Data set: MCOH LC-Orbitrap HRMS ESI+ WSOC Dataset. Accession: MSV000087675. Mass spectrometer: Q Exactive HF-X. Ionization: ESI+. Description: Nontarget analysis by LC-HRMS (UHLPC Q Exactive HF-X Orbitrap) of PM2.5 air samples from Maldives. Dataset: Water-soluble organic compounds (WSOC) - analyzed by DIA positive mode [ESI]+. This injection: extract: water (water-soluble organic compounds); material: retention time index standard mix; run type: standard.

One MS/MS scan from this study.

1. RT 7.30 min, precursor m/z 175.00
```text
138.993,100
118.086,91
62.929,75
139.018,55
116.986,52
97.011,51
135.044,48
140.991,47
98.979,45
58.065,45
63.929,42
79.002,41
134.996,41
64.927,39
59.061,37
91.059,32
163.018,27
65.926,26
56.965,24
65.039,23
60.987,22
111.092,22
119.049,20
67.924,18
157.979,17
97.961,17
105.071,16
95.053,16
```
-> Likely inorganic or metal-containing ion. A better scan would help confirm this. Confidence 0.78.
